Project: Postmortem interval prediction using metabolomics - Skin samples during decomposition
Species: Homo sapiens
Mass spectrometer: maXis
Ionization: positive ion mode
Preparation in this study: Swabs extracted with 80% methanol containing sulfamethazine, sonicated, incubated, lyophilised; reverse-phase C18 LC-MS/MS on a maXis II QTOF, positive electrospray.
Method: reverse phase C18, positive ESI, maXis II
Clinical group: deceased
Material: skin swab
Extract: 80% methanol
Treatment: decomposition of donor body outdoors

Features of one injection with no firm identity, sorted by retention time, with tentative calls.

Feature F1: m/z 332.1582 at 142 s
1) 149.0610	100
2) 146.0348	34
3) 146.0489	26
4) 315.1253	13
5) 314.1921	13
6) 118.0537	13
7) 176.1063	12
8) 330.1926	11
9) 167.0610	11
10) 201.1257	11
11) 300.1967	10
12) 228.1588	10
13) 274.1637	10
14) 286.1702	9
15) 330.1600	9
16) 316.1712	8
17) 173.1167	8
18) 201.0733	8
Ranked ion formulas (unconfirmed): C17H22N3O4+, score 0.10. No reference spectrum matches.

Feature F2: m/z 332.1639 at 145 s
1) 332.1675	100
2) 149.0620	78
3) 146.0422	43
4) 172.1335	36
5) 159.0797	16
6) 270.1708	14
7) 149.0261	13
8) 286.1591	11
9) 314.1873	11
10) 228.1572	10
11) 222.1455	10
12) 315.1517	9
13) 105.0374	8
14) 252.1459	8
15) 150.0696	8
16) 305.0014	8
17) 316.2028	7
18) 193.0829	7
Losses from the precursor: CH2O2 to 286.1591. No formula scored well. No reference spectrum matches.

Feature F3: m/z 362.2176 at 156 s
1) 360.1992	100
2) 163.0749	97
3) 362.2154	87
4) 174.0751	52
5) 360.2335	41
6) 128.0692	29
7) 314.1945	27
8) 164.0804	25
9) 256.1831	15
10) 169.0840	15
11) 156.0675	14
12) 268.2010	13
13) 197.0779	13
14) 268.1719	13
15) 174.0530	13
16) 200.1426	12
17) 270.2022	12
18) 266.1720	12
No formula scored well. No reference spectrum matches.

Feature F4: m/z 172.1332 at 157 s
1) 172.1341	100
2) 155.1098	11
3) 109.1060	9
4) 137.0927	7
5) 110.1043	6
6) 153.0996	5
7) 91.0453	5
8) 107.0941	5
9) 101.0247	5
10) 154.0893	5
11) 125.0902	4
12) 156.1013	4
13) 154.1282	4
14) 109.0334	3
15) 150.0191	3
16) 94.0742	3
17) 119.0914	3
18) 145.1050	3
Tentative composition C9H18NO2+.

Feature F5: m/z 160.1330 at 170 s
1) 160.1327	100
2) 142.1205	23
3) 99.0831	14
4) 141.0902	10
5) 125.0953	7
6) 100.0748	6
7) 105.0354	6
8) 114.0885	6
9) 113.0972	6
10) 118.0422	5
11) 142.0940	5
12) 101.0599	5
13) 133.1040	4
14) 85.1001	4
Tentative composition C8H18NO2+.

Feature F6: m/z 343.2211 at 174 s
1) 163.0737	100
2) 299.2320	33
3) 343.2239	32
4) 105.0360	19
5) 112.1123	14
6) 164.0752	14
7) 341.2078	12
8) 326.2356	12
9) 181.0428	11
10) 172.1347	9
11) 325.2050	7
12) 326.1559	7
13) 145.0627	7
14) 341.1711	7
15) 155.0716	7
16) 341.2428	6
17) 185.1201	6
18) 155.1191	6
Losses from the precursor: CO2 to 299.2320. Small ions: 112.1123 C7H14N+. No formula scored well. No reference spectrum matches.

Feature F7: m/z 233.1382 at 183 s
1) 215.1268	100 C11H19O4+
2) 197.1166	32 C11H17O3+
3) 151.1097	23
4) 179.1066	23 C11H15O2+
5) 216.1151	16
6) 133.1054	10
7) 130.0527	6
8) 198.1085	5
9) 215.0721	5
10) 180.1087	5
11) 233.1348	5
12) 131.0515	5
13) 197.1447	4
14) 167.0458	4
15) 173.1221	4
16) 197.0669	4
17) 169.1234	4 C10H17O2+
18) 95.0822	4
Tentative composition C11H21O5+. This ion alone may not settle the call.

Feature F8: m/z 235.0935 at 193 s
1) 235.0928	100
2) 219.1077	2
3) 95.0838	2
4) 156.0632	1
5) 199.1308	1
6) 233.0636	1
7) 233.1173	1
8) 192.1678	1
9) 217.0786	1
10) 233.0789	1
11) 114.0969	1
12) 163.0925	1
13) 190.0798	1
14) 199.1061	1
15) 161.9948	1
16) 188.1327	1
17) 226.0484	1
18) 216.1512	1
Tentative composition C11H16NaO4+. A better scan would help confirm this.

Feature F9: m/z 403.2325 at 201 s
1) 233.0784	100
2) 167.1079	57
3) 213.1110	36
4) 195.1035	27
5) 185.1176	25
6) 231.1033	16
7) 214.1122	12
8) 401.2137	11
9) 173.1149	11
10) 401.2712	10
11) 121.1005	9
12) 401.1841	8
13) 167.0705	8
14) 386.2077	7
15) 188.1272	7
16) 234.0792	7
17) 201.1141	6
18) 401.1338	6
Ranked ion formulas (unconfirmed): C21H31N4O4+, score 0.39. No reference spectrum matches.

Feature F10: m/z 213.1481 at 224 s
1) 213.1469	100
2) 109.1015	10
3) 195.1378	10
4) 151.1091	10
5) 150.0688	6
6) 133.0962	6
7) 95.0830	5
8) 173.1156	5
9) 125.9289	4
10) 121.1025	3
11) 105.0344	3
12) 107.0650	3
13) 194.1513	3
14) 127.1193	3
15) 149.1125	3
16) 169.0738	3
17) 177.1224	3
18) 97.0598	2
Tentative composition C12H21O3+.

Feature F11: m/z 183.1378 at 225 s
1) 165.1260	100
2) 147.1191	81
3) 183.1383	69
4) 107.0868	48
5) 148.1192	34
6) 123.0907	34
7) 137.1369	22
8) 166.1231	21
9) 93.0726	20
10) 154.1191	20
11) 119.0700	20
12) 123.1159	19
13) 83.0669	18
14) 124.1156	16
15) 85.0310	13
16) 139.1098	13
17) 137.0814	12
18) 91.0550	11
C11H19O2+; most likely C11H18O2 as [M+H]+. No structure assigned.

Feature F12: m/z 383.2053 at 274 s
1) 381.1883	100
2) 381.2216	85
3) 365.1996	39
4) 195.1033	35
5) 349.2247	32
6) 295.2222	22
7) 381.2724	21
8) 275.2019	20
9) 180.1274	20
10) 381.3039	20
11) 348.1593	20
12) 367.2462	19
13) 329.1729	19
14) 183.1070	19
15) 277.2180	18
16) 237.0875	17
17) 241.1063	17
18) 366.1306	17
Losses from the precursor: 3 H2O to 329.1729, C8H13NO5 to 180.1274. No formula scored well. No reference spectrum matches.

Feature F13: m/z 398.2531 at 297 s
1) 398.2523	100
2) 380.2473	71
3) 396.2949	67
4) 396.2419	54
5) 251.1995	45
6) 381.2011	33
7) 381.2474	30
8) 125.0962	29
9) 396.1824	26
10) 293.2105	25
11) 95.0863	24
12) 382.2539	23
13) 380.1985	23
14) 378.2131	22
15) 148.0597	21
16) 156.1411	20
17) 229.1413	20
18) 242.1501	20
Small ions: 95.0863 C7H11+. No formula scored well. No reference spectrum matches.

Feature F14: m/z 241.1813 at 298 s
1) 127.0764	100 C7H11O2+
2) 223.1701	71 C14H23O2+
3) 195.1744	23 C13H23O+
4) 153.0873	14
5) 113.0986	13
6) 113.0658	11
7) 224.1248	10
8) 99.0442	10 C5H7O2+
9) 117.0709	9 C9H9+
10) 88.1096	8
11) 163.0754	6
12) 155.1003	6
13) 135.0798	5
14) 164.0763	5
15) 224.1736	5
16) 205.1508	5
17) 133.0972	5
18) 193.0753	5
Tentative composition C14H25O3+. A better scan would help confirm this.

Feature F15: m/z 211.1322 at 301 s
1) 149.0583	100 C9H9O2+
2) 211.1309	42 C12H19O3+ (precursor)
3) 105.0357	27
4) 193.1210	26 C12H17O2+
5) 150.0627	16
6) 193.0812	11
7) 91.0530	11 C7H7+
8) 134.0700	11
9) 171.1395	10
10) 106.0400	9
11) 109.0629	8
12) 113.0567	8
13) 134.1005	8
14) 166.0765	7
15) 149.0166	7
16) 95.0537	7
17) 169.1279	7
18) 119.0912	7
Tentative composition C12H19O3+.

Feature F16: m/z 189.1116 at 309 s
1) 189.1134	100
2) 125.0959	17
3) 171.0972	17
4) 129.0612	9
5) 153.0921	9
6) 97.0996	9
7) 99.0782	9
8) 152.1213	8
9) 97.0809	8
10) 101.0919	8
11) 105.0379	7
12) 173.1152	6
C9H17O4+; most likely C9H16O4 as [M+H]+. No structure assigned.

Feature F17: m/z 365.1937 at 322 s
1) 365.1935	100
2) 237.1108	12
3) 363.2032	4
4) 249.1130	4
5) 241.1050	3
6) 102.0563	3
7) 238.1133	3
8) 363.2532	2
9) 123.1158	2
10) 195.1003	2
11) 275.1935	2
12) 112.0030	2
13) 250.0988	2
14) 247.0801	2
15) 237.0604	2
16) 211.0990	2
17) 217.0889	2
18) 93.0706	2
Small ions: 112.0030 C4H2NO3+, 102.0563 C4H8NO2+, 93.0706 C7H9+. No formula scored well. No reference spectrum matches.

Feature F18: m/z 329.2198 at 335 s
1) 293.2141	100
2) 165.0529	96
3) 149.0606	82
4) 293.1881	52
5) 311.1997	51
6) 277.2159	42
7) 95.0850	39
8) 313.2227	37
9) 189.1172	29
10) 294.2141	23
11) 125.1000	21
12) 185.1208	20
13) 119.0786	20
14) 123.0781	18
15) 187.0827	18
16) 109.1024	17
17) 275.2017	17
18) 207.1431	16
Small ions: 109.1024 C8H13+. No formula scored well. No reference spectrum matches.

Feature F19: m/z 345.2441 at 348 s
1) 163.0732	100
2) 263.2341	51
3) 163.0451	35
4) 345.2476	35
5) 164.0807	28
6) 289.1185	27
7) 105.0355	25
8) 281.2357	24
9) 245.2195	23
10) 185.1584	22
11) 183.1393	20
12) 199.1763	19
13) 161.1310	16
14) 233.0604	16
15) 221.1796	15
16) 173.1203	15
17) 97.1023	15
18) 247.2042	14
Small ions: 97.1023 C7H13+. No formula scored well. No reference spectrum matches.

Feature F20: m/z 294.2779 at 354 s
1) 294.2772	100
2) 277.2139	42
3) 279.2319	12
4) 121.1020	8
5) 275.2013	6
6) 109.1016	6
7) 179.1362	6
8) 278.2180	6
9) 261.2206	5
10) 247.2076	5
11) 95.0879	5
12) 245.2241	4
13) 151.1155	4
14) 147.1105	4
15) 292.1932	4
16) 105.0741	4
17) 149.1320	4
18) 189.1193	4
Small ions: 121.1020 C9H13+, 109.1016 C8H13+. No formula scored well. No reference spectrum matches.

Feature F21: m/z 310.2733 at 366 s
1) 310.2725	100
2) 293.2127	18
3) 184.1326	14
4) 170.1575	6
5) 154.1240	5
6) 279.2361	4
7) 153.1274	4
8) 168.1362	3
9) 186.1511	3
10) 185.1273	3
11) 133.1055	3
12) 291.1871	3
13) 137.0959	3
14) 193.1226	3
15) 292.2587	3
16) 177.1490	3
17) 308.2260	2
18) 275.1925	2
Tentative composition C19H36NO2+.

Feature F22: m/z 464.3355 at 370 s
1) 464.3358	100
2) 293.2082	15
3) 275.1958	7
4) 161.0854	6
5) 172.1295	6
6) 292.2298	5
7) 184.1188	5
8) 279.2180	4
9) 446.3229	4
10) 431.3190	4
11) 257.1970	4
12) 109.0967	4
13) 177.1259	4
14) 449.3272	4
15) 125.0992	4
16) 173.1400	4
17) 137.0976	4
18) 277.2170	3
Losses from the precursor: H2O to 446.3229. Small ions: 137.0976 C9H13O+. No formula scored well. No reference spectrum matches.

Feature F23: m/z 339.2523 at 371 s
1) 321.2425	100 C20H33O3+
2) 337.1033	44
3) 322.2468	24
4) 261.2266	13
5) 337.2208	10
6) 337.0680	10
7) 303.2323	8 C20H31O2+
8) 149.1277	6
9) 337.2720	5
10) 169.1270	5
11) 221.1161	4
12) 322.2894	4
13) 279.8194	4
14) 224.1828	4
C20H35O4+; most likely C20H34O4 as [M+H]+. No structure assigned.

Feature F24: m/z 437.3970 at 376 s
1) 419.3852	100 C28H51O2+
2) 437.3923	35
3) 263.2354	34 C18H31O+
4) 420.3896	31
5) 435.3715	30
6) 279.2273	29
7) 281.2500	24 C18H33O2+
8) 245.2247	16
9) 95.0860	14 C7H11+
10) 159.0999	13 C8H15O3+
11) 263.1973	13
12) 417.3705	13
13) 179.1417	12 C12H19O+
14) 264.2344	12
15) 265.2154	11 C17H29O2+
16) 417.3379	10
17) 97.1010	10 C7H13+
18) 109.1032	10
Tentative composition C28H53O3+.

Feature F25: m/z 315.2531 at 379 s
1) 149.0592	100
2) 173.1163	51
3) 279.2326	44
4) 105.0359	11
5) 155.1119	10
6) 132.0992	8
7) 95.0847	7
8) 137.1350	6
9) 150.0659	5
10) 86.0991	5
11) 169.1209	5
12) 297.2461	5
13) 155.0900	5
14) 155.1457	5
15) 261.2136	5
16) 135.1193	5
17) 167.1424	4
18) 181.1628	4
C18H35O4+; most likely C18H34O4 as [M+H]+. No structure assigned.
